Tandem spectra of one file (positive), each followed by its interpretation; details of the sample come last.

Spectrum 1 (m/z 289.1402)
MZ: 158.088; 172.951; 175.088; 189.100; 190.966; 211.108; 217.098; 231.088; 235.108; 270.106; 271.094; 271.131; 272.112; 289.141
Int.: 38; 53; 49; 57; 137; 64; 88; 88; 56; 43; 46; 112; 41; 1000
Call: Mass differences fit NH3 to 272.112, 3 H2O to 235.108. No confident formula. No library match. It comes off at 0.4 min.

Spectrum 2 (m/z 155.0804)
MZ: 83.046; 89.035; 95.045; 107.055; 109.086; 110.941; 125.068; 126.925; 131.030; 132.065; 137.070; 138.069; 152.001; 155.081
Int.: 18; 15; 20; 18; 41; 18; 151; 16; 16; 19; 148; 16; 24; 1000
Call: Mass differences fit H2O to 137.070, CH2O to 125.068. No confident formula. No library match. It comes off at 0.5 min.

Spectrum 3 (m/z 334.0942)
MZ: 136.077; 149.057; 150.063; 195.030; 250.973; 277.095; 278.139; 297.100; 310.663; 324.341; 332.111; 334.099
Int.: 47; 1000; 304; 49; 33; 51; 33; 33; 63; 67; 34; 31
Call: Formula candidates: C11H21NNaO7S+ (69% of fragment height). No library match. It comes off at 1.2 min.

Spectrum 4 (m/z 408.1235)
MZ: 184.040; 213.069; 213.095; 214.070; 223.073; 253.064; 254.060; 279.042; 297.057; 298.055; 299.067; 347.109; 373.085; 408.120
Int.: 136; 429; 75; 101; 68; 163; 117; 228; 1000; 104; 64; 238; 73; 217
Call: Tentative composition C18H22N3O6S+. This ion alone may not settle the call. Confidence 0.67. It comes off at 2.2 min.
Assigned peaks: 408.120 = C18H22N3O6S+ precursor; 373.085 = C18H17N2O5S+ (loss of H2O + NH3); 298.055 = C16H12NO3S+; 297.057 = C17H13O3S+

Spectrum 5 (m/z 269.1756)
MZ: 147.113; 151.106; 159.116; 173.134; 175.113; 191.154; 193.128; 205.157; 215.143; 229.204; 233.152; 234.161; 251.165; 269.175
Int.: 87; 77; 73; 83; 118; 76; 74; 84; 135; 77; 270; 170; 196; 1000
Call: C15H25O4+; most likely C15H24O4 as [M+H]+. No structure assigned. It comes off at 2.4 min.

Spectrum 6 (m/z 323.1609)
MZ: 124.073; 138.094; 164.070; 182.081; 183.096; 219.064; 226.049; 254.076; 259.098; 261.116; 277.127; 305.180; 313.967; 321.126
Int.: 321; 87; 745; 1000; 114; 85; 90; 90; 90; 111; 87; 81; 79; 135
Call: Tentative composition C16H23N2O5+. Confidence 0.53. It comes off at 2.6 min.
Assigned peaks: 259.098 = C15H15O4+ (loss of CH8N2O); 219.064 = C12H11O4+; 183.096 = C5H15N2O5+; 182.081 = C9H12NO3+; 164.070 = C9H10NO2+; 124.073 = C7H10NO+

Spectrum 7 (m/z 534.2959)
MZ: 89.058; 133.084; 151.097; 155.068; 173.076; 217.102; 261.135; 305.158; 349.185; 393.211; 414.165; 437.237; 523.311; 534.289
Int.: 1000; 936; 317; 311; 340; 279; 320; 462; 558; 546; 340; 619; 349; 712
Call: Small ions: 89.058 C4H9O2+. Commonly read as 89.058 (polyethylene glycol unit), though other structures fit. No confident formula. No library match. It comes off at 2.8 min.

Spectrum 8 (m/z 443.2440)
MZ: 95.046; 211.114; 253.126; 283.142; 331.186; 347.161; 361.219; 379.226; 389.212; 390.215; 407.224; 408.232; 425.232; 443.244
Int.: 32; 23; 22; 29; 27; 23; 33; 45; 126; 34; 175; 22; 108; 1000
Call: Tentative composition C26H35O6+. Confidence 0.53. It comes off at 3.7 min.
Assigned peaks: 443.244 = C26H35O6+ precursor; 425.232 = C26H33O5+ (loss of H2O); 389.212 = C26H29O3+ (loss of 3 H2O); 379.226 = C25H31O3+ (loss of CH2O2 + H2O); 347.161 = C23H23O3+ (loss of C3H12O3); 331.186 = C20H27O4+; 211.114 = C8H19O6+

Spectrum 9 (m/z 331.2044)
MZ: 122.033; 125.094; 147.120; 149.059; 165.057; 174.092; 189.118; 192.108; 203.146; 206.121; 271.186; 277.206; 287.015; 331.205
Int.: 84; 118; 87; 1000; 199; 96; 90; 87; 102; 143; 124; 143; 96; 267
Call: Formula candidates: C16H31N2O3S+ (66% of fragment height). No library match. It comes off at 3.7 min.

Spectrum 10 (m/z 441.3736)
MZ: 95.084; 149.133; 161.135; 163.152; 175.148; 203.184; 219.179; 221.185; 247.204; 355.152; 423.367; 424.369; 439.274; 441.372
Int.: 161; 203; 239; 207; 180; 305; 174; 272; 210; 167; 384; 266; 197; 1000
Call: Tentative composition C30H49O2+. It comes off at 4.0 min.

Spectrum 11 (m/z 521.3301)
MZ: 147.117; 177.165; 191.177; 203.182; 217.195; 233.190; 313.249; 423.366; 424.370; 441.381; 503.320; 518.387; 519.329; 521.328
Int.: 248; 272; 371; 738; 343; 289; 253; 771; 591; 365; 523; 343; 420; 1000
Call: Tentative composition C30H49O5S+. Confidence 0.53. It comes off at 4.1 min.
Assigned peaks: 521.328 = C30H49O5S+ precursor; 503.320 = C30H47O4S+ (loss of H2O); 313.249 = C22H33O+; 233.190 = C16H25O+; 217.195 = C16H25+; 203.182 = C12H27S+; 191.177 = C14H23+; 177.165 = C13H21+; 147.117 = C11H15+

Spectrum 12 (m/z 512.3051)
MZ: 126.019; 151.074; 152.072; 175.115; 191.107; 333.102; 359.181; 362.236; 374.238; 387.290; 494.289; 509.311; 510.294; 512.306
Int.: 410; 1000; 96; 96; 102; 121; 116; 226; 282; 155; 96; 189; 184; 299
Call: Tentative composition C27H46NO6S+. Confidence 0.54. It comes off at 4.2 min.
Assigned peaks: 512.306 = C27H46NO6S+ precursor; 494.289 = C27H44NO5S+ (loss of H2O); 374.238 = C19H36NO4S+; 362.236 = C18H36NO4S+; 191.107 = C12H15O2+; 175.115 = C9H19OS+; 152.072 = C5H14NO2S+; 151.074 = C9H11O2+; 126.019 = C5H4NO3+

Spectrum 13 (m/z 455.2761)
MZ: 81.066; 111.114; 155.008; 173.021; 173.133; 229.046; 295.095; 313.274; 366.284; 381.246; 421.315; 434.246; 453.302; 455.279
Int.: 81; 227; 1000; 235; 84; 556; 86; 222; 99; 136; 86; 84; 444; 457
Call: No confident formula. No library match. It comes off at 4.4 min.

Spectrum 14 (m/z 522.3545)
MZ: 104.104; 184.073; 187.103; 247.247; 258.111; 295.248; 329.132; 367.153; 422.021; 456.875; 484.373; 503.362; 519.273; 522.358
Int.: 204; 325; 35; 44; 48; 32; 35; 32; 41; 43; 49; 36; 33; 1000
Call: Composition C26H53NO7P+; not identified further. It comes off at 4.5 min.

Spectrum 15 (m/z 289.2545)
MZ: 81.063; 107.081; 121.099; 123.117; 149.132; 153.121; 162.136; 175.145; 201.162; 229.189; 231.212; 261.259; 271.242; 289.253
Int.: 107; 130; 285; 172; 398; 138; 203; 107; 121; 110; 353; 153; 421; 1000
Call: Tentative composition C20H33O+. Confidence 0.88. It comes off at 4.5 min.
Assigned peaks: 289.253 = C20H33O+ precursor; 271.242 = C20H31+ (loss of H2O); 261.259 = C19H33+ (loss of CO); 231.212 = C17H27+ (loss of C3H6O); 201.162 = C15H21+ (loss of C5H12O); 149.132 = C11H17+; 123.117 = C9H15+; 121.099 = C9H13+

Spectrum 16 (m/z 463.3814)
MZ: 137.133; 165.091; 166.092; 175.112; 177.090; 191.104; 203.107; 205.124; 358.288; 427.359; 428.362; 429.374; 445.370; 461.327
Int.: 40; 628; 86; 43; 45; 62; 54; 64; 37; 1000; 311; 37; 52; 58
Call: [M+H]+ of C29H50O4; a weak lead is Cc1c(C)c2c(c(C)c1O)CCC(C)(CCCC(C)CCCC(C)(O)CCCC(C)(C)O)O2 or something close to it. Class: Prenol lipids. Confidence 0.51. It comes off at 5.4 min.
Possible structures for C29H50O4 [M+H]+ (probability): Cc1c(C)c2c(c(C)c1O)CCC(C)(CCCC(C)CCCC(C)(O)CCCC(C)(C)O)O2: 0.37; CC1=C(C)C(=O)C(CCC(C)(O)CCCC(C)CCCC(C)CCCC(C)(C)O)=C(C)C1=O: 0.10; Cc1c(C)c2c(c(C)c1O)CCC(C)(CCCC(C)CC(O)CC(C)CCCC(C)(C)O)O2: 0.09; Cc1c(C)c2c(c(C)c1O)CC(O)C(C)(CCCC(C)CCCC(C)CCCC(C)CO)O2 (in silico): 0.04; other: 0.40
Assigned peaks: 445.370 = C29H49O3+ (loss of H2O); 427.359 = C29H47O2+ (loss of 2 H2O); 205.124 = C13H17O2+; 203.107 = C13H15O2+; 191.104 = C12H15O2+; 177.090 = C11H13O2+; 175.112 = C12H15O+; 165.091 = C10H13O2+; 137.133 = C10H17+

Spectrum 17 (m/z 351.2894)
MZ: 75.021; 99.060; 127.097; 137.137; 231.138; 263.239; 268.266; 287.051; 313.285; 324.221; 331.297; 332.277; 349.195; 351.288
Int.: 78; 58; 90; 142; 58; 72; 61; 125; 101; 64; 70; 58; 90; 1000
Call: Composition C20H40NaO3+; not identified further. This ion alone may not settle the call. It comes off at 5.5 min.

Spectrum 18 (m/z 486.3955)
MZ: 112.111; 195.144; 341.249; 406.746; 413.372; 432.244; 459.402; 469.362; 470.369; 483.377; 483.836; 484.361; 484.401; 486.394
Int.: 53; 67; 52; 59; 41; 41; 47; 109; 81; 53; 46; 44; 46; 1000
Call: Tentative composition C31H52NO3+. This ion alone may not settle the call. It comes off at 5.7 min.

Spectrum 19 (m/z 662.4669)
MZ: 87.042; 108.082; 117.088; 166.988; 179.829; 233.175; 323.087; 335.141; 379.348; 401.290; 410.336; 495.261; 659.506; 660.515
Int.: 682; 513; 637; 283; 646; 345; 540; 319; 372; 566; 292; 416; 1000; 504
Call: Small ions: 108.082 C7H10N+, 87.042 C4H7O2+. No confident formula. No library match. It comes off at 5.9 min.

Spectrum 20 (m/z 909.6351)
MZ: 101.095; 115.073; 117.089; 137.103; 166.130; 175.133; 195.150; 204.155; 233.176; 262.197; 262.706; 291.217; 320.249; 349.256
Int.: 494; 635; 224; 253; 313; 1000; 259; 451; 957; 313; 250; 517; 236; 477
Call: No confident formula. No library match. It comes off at 7.2 min.

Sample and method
Sample origin: Homo sapiens
MS platform: maXis
This injection: material: feces; clinical group: healthy
Dataset: DrugMetabolism
Tags: fecal, urine, skin, healthy subjects, drug metabolism
